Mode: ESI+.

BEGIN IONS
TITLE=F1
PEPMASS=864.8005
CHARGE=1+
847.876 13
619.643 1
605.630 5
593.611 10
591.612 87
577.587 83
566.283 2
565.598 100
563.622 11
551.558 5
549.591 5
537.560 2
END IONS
Best ion formula, uncertain: C54H106NO6+. A better scan would help confirm this. Observed at 1707 s.

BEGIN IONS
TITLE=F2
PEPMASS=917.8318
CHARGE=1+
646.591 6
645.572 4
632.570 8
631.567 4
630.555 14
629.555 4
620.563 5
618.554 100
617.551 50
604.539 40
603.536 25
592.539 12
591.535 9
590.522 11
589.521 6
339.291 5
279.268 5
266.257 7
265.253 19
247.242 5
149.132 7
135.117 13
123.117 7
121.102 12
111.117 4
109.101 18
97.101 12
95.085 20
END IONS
Composition C58H110NO6+; not identified further. The selected precursor is its M+1 isotope peak. Observed at 1707 s.

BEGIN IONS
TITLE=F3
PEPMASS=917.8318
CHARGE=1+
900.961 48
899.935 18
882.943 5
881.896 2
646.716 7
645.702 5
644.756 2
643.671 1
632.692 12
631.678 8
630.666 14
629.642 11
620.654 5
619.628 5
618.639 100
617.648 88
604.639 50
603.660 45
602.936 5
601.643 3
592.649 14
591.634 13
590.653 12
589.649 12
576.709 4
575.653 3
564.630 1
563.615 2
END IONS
Best ion formula, uncertain: C58H110NO6+. The selected precursor is its M+1 isotope peak. Observed at 1707 s.

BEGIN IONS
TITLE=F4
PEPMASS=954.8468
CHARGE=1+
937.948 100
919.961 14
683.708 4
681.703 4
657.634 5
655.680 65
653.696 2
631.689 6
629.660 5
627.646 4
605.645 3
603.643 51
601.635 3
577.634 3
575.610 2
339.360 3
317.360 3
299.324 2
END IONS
Composition C61H112NO6+; not identified further. A better scan would help confirm this. Observed at 1709 s.

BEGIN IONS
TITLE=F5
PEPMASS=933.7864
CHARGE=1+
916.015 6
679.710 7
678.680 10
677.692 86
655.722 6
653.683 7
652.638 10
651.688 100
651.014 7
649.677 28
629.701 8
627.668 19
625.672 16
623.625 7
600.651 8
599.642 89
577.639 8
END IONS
Best ion formula, uncertain: C59H106NaO6+. A better scan would help confirm this. Observed at 1710 s.

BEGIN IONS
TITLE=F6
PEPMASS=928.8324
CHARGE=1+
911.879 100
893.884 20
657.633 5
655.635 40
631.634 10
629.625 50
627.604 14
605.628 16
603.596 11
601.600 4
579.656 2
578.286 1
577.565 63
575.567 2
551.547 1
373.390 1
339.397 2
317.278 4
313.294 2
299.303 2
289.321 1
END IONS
Best ion formula, uncertain: C59H110NO6+. Observed at 1711 s.

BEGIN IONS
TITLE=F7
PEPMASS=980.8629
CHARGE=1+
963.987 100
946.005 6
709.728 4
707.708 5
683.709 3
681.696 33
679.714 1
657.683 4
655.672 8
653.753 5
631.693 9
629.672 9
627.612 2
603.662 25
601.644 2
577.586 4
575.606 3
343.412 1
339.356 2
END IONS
Best ion formula, uncertain: C63H114NO6+. A better scan would help confirm this. Much of the strong signal is not assigned to this ion. Observed at 1711 s.

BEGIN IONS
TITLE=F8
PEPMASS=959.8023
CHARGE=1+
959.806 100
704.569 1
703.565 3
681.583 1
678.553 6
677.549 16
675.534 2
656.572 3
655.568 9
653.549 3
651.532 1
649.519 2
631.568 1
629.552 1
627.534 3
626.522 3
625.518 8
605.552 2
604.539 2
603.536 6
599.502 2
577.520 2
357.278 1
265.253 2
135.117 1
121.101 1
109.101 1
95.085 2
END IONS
Assigned ions: 703.565 C45H76NaO4+, 675.534 C43H72NaO4+, 655.568 C43H75O4+, 603.536 C39H71O4+. Best ion formula, uncertain: C61H108NaO6+. Observed at 1711 s.

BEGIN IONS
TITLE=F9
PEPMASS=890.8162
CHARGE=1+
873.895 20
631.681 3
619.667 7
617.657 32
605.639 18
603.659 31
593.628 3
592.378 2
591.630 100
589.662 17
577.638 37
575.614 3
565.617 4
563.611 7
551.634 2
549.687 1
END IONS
Composition C56H108NO6+; not identified further. A better scan would help confirm this. Observed at 1714 s.

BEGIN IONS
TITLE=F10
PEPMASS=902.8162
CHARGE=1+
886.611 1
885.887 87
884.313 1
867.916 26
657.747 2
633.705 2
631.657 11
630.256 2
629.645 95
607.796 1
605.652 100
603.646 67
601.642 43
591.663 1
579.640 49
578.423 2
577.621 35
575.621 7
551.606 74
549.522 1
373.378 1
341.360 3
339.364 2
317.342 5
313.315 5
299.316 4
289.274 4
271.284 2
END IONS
Composition C57H108NO6+; not identified further. Observed at 1714 s.

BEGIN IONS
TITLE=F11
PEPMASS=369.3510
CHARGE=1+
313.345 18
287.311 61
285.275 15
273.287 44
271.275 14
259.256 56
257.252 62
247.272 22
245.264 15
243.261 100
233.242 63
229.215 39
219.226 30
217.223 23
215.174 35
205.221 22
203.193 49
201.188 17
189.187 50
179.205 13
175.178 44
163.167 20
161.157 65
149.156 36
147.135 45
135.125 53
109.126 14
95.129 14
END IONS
Composition C27H45+; not identified further. A better scan would help confirm this. Much of the strong signal is not assigned to this ion. Observed at 1714 s.

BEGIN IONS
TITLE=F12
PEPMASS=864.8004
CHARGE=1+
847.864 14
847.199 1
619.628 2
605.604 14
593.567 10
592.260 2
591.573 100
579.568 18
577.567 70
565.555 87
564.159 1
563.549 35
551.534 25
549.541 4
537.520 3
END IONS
Assigned ions: 591.573 C39H75O3+, 565.555 C37H73O3+. Best ion formula, uncertain: C54H106NO6+. Observed at 1716 s.

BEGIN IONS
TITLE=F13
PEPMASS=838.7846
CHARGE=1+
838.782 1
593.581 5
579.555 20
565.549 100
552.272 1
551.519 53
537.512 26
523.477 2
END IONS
Best ion formula, uncertain: C52H104NO6+. Much of the strong signal is not assigned to this ion. Observed at 1717 s.

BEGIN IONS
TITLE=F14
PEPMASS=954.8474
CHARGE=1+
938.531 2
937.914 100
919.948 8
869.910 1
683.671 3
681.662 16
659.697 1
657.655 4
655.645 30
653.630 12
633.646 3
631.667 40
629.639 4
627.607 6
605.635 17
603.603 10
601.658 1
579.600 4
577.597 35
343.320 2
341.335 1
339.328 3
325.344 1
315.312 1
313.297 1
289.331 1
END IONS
Best ion formula, uncertain: C61H112NO6+. Observed at 1718 s.

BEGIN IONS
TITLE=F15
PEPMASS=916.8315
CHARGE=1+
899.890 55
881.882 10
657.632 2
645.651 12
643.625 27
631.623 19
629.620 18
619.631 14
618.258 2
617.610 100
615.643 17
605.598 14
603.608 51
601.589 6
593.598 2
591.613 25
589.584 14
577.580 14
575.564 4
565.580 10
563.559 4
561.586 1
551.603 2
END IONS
Best ion formula, uncertain: C58H110NO6+. Observed at 1719 s.

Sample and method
Source: Homo sapiens
Acquired on: LTQ Orbitrap Velos
Preparation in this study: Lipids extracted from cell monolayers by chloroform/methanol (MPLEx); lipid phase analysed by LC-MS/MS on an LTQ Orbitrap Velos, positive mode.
Sample: extract: chloroform/methanol lipid phase (MPLEx); time: 8 h; treatment: mock infection (no virus); material: hepatocarcinoma cell line cells; method: lipidomics LC-MS/MS positive mode, LTQ Orbitrap Velos
Dataset: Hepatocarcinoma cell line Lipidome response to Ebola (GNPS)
